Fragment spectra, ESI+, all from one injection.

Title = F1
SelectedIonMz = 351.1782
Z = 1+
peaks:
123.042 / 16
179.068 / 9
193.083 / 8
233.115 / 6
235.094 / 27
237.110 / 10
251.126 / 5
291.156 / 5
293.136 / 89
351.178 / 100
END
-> C17H28NaO6+; most likely C17H28O6 as [M+Na]+. No structure assigned. Estimated probability 0.87. Retention time: 11.3 min.
Peak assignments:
  m/z 123.042 C5H8NaO2+
  m/z 179.068 C8H12NaO3+
  m/z 193.083 C9H14NaO3+
  m/z 233.115 C12H18NaO3+
  m/z 235.094 C11H16NaO4+
  m/z 237.110 C11H18NaO4+
  m/z 251.126 C12H20NaO4+
  m/z 291.156 C15H24NaO4+
  m/z 293.136 C14H22NaO5+
  m/z 351.178 precursor

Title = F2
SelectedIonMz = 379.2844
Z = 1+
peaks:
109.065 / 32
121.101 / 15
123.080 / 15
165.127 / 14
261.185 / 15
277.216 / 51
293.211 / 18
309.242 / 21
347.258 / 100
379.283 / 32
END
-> C23H39O4+; most likely C23H38O4 as [M+H]+. No structure assigned. Estimated probability 0.71. Retention time: 11.2 min.
Peak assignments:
  m/z 109.065 C7H9O+
  m/z 121.101 C9H13+
  m/z 123.080 C8H11O+
  m/z 165.127 C11H17O+
  m/z 261.185 C17H25O2+
  m/z 277.216 C18H29O2+
  m/z 293.211 C18H29O3+
  m/z 309.242 C19H33O3+
  m/z 347.258 C22H35O3+
  m/z 379.283 precursor

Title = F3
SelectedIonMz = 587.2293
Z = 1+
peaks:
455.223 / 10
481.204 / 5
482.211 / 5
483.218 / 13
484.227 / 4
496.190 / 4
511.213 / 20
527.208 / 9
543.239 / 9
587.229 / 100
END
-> C35H31N4O5+; most likely C35H30N4O5 as [M+H]+. No structure assigned. Likely class: Tetrapyrroles and derivatives. Estimated probability 0.74. Retention time: 11.5 min.
Possible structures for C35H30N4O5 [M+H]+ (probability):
  C=CC1=C(C)c2cc3[nH]c(c(C=CC(=O)O)c3C)c3c4nc(cc5[nH]c(cc1n2)c(C)c5C=C)C(C)=C4C(=O)C3C(=O)OC, p=0.44
  none of these, p=0.56
Peak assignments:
  m/z 481.204 C32H25N4O+
  m/z 482.211 C34H28NO2+
  m/z 484.227 C34H30NO2+
  m/z 511.213 C33H27N4O2+
  m/z 527.208 C33H27N4O3+
  m/z 543.239 C34H31N4O3+
  m/z 587.229 precursor

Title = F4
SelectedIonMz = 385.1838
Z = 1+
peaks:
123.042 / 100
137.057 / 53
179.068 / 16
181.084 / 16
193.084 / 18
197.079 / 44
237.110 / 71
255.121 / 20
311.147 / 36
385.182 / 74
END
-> Ion formula probably C17H30NaO8+. Estimated probability 0.62. Retention time: 11.6 min.
Peak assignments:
  m/z 123.042 C5H8NaO2+
  m/z 137.057 C6H10NaO2+
  m/z 179.068 C8H12NaO3+
  m/z 181.084 C8H14NaO3+
  m/z 193.084 C9H14NaO3+
  m/z 197.079 C8H14NaO4+
  m/z 237.110 C11H18NaO4+
  m/z 255.121 C11H20NaO5+
  m/z 311.147 C14H24NaO6+
  m/z 385.182 precursor

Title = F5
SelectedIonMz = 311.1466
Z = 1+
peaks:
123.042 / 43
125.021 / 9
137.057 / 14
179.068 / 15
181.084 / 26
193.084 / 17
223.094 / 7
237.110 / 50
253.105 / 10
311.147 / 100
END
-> C14H24NaO6+; most likely C14H24O6 as [M+Na]+. No structure assigned. Estimated probability 0.87. Retention time: 11.3 min.
Peak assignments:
  m/z 123.042 C5H8NaO2+
  m/z 125.021 C4H6NaO3+
  m/z 137.057 C6H10NaO2+
  m/z 179.068 C8H12NaO3+
  m/z 181.084 C8H14NaO3+
  m/z 193.084 C9H14NaO3+
  m/z 223.094 C10H16NaO4+
  m/z 237.110 C11H18NaO4+
  m/z 253.105 C11H18NaO5+
  m/z 311.147 precursor

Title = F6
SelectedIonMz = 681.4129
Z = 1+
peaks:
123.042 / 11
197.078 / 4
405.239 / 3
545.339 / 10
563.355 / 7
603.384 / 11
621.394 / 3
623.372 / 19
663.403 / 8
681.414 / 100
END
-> Ion formula probably C42H58NaO6+. Estimated probability 0.75. Retention time: 11.3 min.
Peak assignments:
  m/z 123.042 C5H8NaO2+
  m/z 197.078 C8H14NaO4+
  m/z 405.239 C25H34NaO3+
  m/z 545.339 C37H46NaO2+
  m/z 603.384 C42H51O3+
  m/z 621.394 C42H53O4+
  m/z 663.403 C42H56NaO5+
  m/z 681.414 precursor

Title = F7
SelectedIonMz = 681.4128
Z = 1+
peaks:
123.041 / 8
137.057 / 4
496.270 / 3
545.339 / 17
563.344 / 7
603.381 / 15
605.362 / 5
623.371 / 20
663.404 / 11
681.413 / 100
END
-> Tentatively Fucoxanthin, CC(=O)OC1CC(C)(C)C(=C=CC(C)=CC=CC(C)=CC=CC=C(C)C=CC=C(C)C(=O)CC23OC2(C)CC(O)CC3(C)C)C(C)(O)C1 or a related isomer (C42H58O6, [M+Na]+). Likely class: Prenol lipids. Estimated probability 0.58. Retention time: 11.2 min.
Possible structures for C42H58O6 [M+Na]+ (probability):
  Fucoxanthin, CC(=O)OC1CC(C)(C)C(=C=CC(C)=CC=CC(C)=CC=CC=C(C)C=CC=C(C)C(=O)CC23OC2(C)CC(O)CC3(C)C)C(C)(O)C1, p=0.22
  CC(=O)OC1CC(C)(C)C(=CCC(C)=CC=CC(C)=CC=CC=C(C)C=CC=C(C)C(=O)CC23OC2(C)CC(O)C2CC23C)C(C)(O)C1, p=0.07
  CC(=O)OC1CC(O)C(=C=C(C)C(C)=CC=CC(C)=CC=CC=C(C)C=CC=C(C)C(=O)CC23OC2(C)CC(O)CC3(C)C)C(C)(C)C1, p=0.07
  CC(=O)OC1CC(C)(C)C(=CCC(C)=CC=CC(C)=CCCC=C(C)C=CC=C(C)C(=O)CC23OC2(C)CC(O)C2CC23C)C2(O)CC12, p=0.05
  none of these, p=0.59
Peak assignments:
  m/z 123.041 C5H8NaO2+
  m/z 137.057 C6H10NaO2+
  m/z 545.339 C37H46NaO2+
  m/z 603.381 C40H52NaO3+
  m/z 663.404 C42H56NaO5+
  m/z 681.413 precursor

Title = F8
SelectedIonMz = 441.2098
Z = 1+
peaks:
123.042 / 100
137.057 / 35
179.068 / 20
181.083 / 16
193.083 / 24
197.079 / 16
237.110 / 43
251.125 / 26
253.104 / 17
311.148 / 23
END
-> C20H34NaO9+; most likely C20H34O9 as [M+Na]+. No structure assigned. Estimated probability 0.87. Retention time: 11.2 min.
Peak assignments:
  m/z 123.042 C5H8NaO2+
  m/z 137.057 C6H10NaO2+
  m/z 179.068 C8H12NaO3+
  m/z 181.083 C8H14NaO3+
  m/z 193.083 C9H14NaO3+
  m/z 197.079 C8H14NaO4+
  m/z 237.110 C11H18NaO4+
  m/z 251.125 C12H20NaO4+
  m/z 253.104 C11H18NaO5+
  m/z 311.148 C16H23O6+

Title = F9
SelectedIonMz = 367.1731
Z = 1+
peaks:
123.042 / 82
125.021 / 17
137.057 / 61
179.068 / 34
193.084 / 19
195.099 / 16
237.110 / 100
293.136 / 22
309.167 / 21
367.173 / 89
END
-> C17H28NaO7+; most likely C17H28O7 as [M+Na]+. No structure assigned. Estimated probability 0.84. Retention time: 11.5 min.
Peak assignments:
  m/z 123.042 C5H8NaO2+
  m/z 125.021 C4H6NaO3+
  m/z 137.057 C6H10NaO2+
  m/z 179.068 C8H12NaO3+
  m/z 193.084 C9H14NaO3+
  m/z 195.099 C9H16NaO3+
  m/z 237.110 C11H18NaO4+
  m/z 293.136 C14H22NaO5+
  m/z 309.167 C15H26NaO5+
  m/z 367.173 precursor

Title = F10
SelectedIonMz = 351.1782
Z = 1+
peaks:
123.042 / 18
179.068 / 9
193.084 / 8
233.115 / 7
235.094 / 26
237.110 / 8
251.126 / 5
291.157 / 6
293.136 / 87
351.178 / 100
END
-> C17H28NaO6+; most likely C17H28O6 as [M+Na]+. No structure assigned. Estimated probability 0.88. Retention time: 11.6 min.
Peak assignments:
  m/z 123.042 C5H8NaO2+
  m/z 179.068 C8H12NaO3+
  m/z 193.084 C9H14NaO3+
  m/z 233.115 C12H18NaO3+
  m/z 235.094 C11H16NaO4+
  m/z 237.110 C11H18NaO4+
  m/z 251.126 C12H20NaO4+
  m/z 291.157 C15H24NaO4+
  m/z 293.136 C14H22NaO5+
  m/z 351.178 precursor

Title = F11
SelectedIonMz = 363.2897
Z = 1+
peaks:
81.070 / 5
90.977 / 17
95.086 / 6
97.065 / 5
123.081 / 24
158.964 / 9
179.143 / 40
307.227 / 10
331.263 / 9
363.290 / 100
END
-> Tentatively methyl 11-(3,4-dimethyl-5-pentylfuran-2-yl)undec-10-enoate, CCCCCc1oc(C=CCCCCCCCCC(=O)OC)c(C)c1C or a related isomer (C23H38O3, [M+H]+). Estimated probability 0.52. Retention time: 11.3 min.
Possible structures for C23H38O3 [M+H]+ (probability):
  methyl 11-(3,4-dimethyl-5-pentylfuran-2-yl)undec-10-enoate, CCCCCc1oc(C=CCCCCCCCCC(=O)OC)c(C)c1C, p=0.40
  none of these, p=0.60
Peak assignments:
  m/z 81.070 C6H9+
  m/z 95.086 C7H11+
  m/z 97.065 C6H9O+
  m/z 123.081 C8H11O+
  m/z 179.143 C12H19O+
  m/z 307.227 C19H31O3+
  m/z 331.263 C22H35O2+
  m/z 363.290 precursor

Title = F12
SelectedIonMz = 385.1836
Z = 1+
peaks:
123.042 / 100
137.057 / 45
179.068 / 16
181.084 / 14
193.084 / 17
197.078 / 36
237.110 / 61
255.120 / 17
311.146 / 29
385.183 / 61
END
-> Ion formula probably C17H30NaO8+. Estimated probability 0.62. Retention time: 11.4 min.
Peak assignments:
  m/z 123.042 C5H8NaO2+
  m/z 137.057 C6H10NaO2+
  m/z 179.068 C8H12NaO3+
  m/z 181.084 C8H14NaO3+
  m/z 193.084 C9H14NaO3+
  m/z 197.078 C8H14NaO4+
  m/z 237.110 C11H18NaO4+
  m/z 255.120 C11H20NaO5+
  m/z 311.146 C14H24NaO6+
  m/z 385.183 precursor

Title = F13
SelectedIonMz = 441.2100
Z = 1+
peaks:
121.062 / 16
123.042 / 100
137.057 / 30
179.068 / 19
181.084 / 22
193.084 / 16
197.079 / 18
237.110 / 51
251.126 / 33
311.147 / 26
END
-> C20H34NaO9+; most likely C20H34O9 as [M+Na]+. No structure assigned. Estimated probability 0.88. Retention time: 11.5 min.
Peak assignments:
  m/z 121.062 C6H10NaO+
  m/z 123.042 C5H8NaO2+
  m/z 137.057 C6H10NaO2+
  m/z 179.068 C8H12NaO3+
  m/z 181.084 C8H14NaO3+
  m/z 193.084 C9H14NaO3+
  m/z 197.079 C8H14NaO4+
  m/z 237.110 C11H18NaO4+
  m/z 251.126 C12H20NaO4+
  m/z 311.147 C14H24NaO6+

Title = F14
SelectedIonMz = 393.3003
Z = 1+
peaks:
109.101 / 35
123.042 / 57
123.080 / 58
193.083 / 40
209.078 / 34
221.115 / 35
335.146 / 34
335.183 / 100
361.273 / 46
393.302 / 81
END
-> Ion formula C24H41O4+; adduct and structure open. A better scan would help confirm this. Retention time: 11.6 min.

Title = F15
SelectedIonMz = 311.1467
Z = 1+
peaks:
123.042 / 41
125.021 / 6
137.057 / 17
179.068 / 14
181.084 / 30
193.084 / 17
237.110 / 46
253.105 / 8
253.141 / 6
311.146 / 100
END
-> C14H24NaO6+; most likely C14H24O6 as [M+Na]+. No structure assigned. Estimated probability 0.87. Retention time: 11.5 min.
Peak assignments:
  m/z 123.042 C5H8NaO2+
  m/z 125.021 C4H6NaO3+
  m/z 137.057 C6H10NaO2+
  m/z 179.068 C8H12NaO3+
  m/z 181.084 C8H14NaO3+
  m/z 193.084 C9H14NaO3+
  m/z 237.110 C11H18NaO4+
  m/z 253.105 C11H18NaO5+
  m/z 253.141 C12H22NaO4+
  m/z 311.146 precursor

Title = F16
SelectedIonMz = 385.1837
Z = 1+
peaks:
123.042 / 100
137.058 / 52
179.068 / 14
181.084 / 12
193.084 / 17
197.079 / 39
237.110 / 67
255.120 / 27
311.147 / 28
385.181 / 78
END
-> Ion formula probably C17H30NaO8+. Estimated probability 0.62. Retention time: 11.3 min.
Peak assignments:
  m/z 123.042 C5H8NaO2+
  m/z 137.058 C6H10NaO2+
  m/z 179.068 C8H12NaO3+
  m/z 181.084 C8H14NaO3+
  m/z 193.084 C9H14NaO3+
  m/z 197.079 C8H14NaO4+
  m/z 237.110 C11H18NaO4+
  m/z 255.120 C11H20NaO5+
  m/z 311.147 C14H24NaO6+
  m/z 385.181 precursor

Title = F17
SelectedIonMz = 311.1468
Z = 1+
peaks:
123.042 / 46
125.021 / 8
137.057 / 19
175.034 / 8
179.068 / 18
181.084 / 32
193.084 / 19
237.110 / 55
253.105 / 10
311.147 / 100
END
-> C14H24NaO6+; most likely C14H24O6 as [M+Na]+. No structure assigned. Estimated probability 0.87. Retention time: 11.6 min.
Peak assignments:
  m/z 123.042 C5H8NaO2+
  m/z 125.021 C4H6NaO3+
  m/z 137.057 C6H10NaO2+
  m/z 179.068 C8H12NaO3+
  m/z 181.084 C8H14NaO3+
  m/z 193.084 C9H14NaO3+
  m/z 237.110 C11H18NaO4+
  m/z 253.105 C11H18NaO5+
  m/z 311.147 precursor

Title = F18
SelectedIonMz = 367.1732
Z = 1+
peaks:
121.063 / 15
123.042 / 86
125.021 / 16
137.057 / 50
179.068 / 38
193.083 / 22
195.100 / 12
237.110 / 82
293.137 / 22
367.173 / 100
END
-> C17H28NaO7+; most likely C17H28O7 as [M+Na]+. No structure assigned. Estimated probability 0.84. Retention time: 11.2 min.
Peak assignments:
  m/z 121.063 C6H10NaO+
  m/z 123.042 C5H8NaO2+
  m/z 125.021 C4H6NaO3+
  m/z 137.057 C6H10NaO2+
  m/z 179.068 C8H12NaO3+
  m/z 193.083 C9H14NaO3+
  m/z 195.100 C9H16NaO3+
  m/z 237.110 C11H18NaO4+
  m/z 293.137 C14H22NaO5+
  m/z 367.173 precursor

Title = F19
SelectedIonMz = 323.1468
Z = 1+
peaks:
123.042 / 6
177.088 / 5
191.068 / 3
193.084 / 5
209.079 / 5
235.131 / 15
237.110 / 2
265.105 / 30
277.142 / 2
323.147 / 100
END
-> C15H24NaO6+; most likely C15H24O6 as [M+Na]+. No structure assigned. Estimated probability 0.89. Retention time: 11.4 min.
Peak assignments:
  m/z 123.042 C5H8NaO2+
  m/z 177.088 C9H14NaO2+
  m/z 191.068 C9H12NaO3+
  m/z 193.084 C9H14NaO3+
  m/z 209.079 C9H14NaO4+
  m/z 235.131 C12H20NaO3+
  m/z 237.110 C11H18NaO4+
  m/z 265.105 C12H18NaO5+
  m/z 277.142 C14H22NaO4+
  m/z 323.147 precursor

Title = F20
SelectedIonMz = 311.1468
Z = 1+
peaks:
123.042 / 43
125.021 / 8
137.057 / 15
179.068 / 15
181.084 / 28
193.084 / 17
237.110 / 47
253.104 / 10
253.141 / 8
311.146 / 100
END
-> C14H24NaO6+; most likely C14H24O6 as [M+Na]+. No structure assigned. Estimated probability 0.87. Retention time: 11.4 min.
Peak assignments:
  m/z 123.042 C5H8NaO2+
  m/z 125.021 C4H6NaO3+
  m/z 137.057 C6H10NaO2+
  m/z 179.068 C8H12NaO3+
  m/z 181.084 C8H14NaO3+
  m/z 193.084 C9H14NaO3+
  m/z 237.110 C11H18NaO4+
  m/z 253.104 C11H18NaO5+
  m/z 253.141 C12H22NaO4+
  m/z 311.146 precursor

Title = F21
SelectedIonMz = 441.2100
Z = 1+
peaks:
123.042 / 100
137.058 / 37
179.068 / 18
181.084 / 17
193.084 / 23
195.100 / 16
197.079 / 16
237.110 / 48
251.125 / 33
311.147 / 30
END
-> C20H34NaO9+; most likely C20H34O9 as [M+Na]+. No structure assigned. Estimated probability 0.87. Retention time: 11.4 min.
Peak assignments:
  m/z 123.042 C5H8NaO2+
  m/z 137.058 C6H10NaO2+
  m/z 179.068 C8H12NaO3+
  m/z 181.084 C8H14NaO3+
  m/z 193.084 C9H14NaO3+
  m/z 195.100 C9H16NaO3+
  m/z 197.079 C8H14NaO4+
  m/z 237.110 C11H18NaO4+
  m/z 251.125 C12H20NaO4+
  m/z 311.147 C14H24NaO6+

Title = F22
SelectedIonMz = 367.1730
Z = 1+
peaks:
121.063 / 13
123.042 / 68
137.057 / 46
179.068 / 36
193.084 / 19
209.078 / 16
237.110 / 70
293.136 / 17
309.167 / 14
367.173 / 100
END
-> C17H28NaO7+; most likely C17H28O7 as [M+Na]+. No structure assigned. Estimated probability 0.84. Retention time: 11.4 min.
Peak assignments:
  m/z 121.063 C6H10NaO+
  m/z 123.042 C5H8NaO2+
  m/z 137.057 C6H10NaO2+
  m/z 179.068 C8H12NaO3+
  m/z 193.084 C9H14NaO3+
  m/z 209.078 C9H14NaO4+
  m/z 237.110 C11H18NaO4+
  m/z 293.136 C14H22NaO5+
  m/z 309.167 C15H26NaO5+
  m/z 367.173 precursor

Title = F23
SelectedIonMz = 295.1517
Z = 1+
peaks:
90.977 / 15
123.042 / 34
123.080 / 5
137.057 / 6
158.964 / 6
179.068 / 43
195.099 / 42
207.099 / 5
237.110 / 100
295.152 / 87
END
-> Ion formula probably C14H24NaO5+. Estimated probability 0.58. Retention time: 11.6 min.
Peak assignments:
  m/z 123.042 C5H8NaO2+
  m/z 123.080 C8H11O+
  m/z 137.057 C6H10NaO2+
  m/z 179.068 C8H12NaO3+
  m/z 195.099 C9H16NaO3+
  m/z 207.099 C10H16NaO3+
  m/z 237.110 C11H18NaO4+
  m/z 295.152 precursor

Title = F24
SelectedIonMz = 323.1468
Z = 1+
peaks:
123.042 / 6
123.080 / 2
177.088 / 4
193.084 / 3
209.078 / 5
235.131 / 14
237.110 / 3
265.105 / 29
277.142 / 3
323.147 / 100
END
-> C15H24NaO6+; most likely C15H24O6 as [M+Na]+. No structure assigned. Estimated probability 0.87. Retention time: 11.2 min.
Peak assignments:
  m/z 123.042 C5H8NaO2+
  m/z 123.080 C8H11O+
  m/z 177.088 C9H14NaO2+
  m/z 193.084 C9H14NaO3+
  m/z 209.078 C9H14NaO4+
  m/z 235.131 C12H20NaO3+
  m/z 237.110 C11H18NaO4+
  m/z 265.105 C12H18NaO5+
  m/z 277.142 C14H22NaO4+
  m/z 323.147 precursor

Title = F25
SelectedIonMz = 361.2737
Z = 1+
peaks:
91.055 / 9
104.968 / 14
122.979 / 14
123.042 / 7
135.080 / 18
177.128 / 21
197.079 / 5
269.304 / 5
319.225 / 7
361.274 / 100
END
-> Ion formula C23H37O3+; adduct and structure open. A better scan would help confirm this. Estimated probability 0.97. Retention time: 11.4 min.
Peak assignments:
  m/z 91.055 C7H7+
  m/z 135.080 C9H11O+
  m/z 177.128 C12H17O+
  m/z 361.274 precursor

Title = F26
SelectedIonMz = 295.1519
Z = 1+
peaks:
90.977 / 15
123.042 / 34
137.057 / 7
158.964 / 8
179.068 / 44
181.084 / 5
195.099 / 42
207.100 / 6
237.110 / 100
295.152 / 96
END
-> Ion formula probably C14H24NaO5+. Estimated probability 0.58. Retention time: 11.5 min.
Peak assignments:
  m/z 123.042 C5H8NaO2+
  m/z 137.057 C6H10NaO2+
  m/z 179.068 C8H12NaO3+
  m/z 181.084 C8H14NaO3+
  m/z 195.099 C9H16NaO3+
  m/z 207.100 C10H16NaO3+
  m/z 237.110 C11H18NaO4+
  m/z 295.152 precursor

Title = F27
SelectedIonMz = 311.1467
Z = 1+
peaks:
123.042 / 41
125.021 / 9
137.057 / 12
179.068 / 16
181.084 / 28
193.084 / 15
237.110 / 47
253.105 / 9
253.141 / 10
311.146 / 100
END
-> C14H24NaO6+; most likely C14H24O6 as [M+Na]+. No structure assigned. Estimated probability 0.86. Retention time: 11.2 min.
Peak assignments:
  m/z 123.042 C5H8NaO2+
  m/z 125.021 C4H6NaO3+
  m/z 137.057 C6H10NaO2+
  m/z 179.068 C8H12NaO3+
  m/z 181.084 C8H14NaO3+
  m/z 193.084 C9H14NaO3+
  m/z 237.110 C11H18NaO4+
  m/z 253.105 C11H18NaO5+
  m/z 253.141 C12H22NaO4+
  m/z 311.146 precursor

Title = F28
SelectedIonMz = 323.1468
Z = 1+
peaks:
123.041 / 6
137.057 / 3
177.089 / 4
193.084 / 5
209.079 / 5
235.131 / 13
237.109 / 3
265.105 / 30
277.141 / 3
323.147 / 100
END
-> C15H24NaO6+; most likely C15H24O6 as [M+Na]+. No structure assigned. Estimated probability 0.88. Retention time: 11.5 min.
Peak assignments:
  m/z 123.041 C5H8NaO2+
  m/z 137.057 C6H10NaO2+
  m/z 177.089 C9H14NaO2+
  m/z 193.084 C9H14NaO3+
  m/z 209.079 C9H14NaO4+
  m/z 235.131 C12H20NaO3+
  m/z 237.109 C11H18NaO4+
  m/z 265.105 C12H18NaO5+
  m/z 277.141 C14H22NaO4+
  m/z 323.147 precursor

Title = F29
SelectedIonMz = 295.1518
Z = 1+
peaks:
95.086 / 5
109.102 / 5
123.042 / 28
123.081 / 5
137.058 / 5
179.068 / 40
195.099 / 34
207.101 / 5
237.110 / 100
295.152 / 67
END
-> C14H24NaO5+; most likely C14H24O5 as [M+Na]+. No structure assigned. Estimated probability 0.81. Retention time: 11.3 min.
Possible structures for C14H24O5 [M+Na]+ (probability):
  CC(CC1COC(C)(C)O1)C1OC(C)(C)OC1C=O, p=0.05
  CC=CC1OC(C)(C)OC1C(O)C1COC(C)(C)O1, p=0.05
  none of these, p=0.90
Peak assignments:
  m/z 95.086 C7H11+
  m/z 109.102 C8H13+
  m/z 123.042 C5H8NaO2+
  m/z 123.081 C8H11O+
  m/z 137.058 C6H10NaO2+
  m/z 179.068 C8H12NaO3+
  m/z 195.099 C9H16NaO3+
  m/z 207.101 C12H15O3+
  m/z 237.110 C11H18NaO4+
  m/z 295.152 precursor

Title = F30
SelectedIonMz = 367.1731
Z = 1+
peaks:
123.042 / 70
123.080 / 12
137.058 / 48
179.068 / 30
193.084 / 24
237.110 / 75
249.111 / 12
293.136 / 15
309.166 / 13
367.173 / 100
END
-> C17H28NaO7+; most likely C17H28O7 as [M+Na]+. No structure assigned. Estimated probability 0.83. Retention time: 11.3 min.
Peak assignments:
  m/z 123.042 C5H8NaO2+
  m/z 123.080 C8H11O+
  m/z 137.058 C6H10NaO2+
  m/z 179.068 C8H12NaO3+
  m/z 193.084 C9H14NaO3+
  m/z 237.110 C11H18NaO4+
  m/z 293.136 C14H22NaO5+
  m/z 309.166 C15H26NaO5+
  m/z 367.173 precursor

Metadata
Source given for the study: Coral
Mass spectrometer: Q Exactive
Material: whole coral
Project: Coral Organelles
Accession: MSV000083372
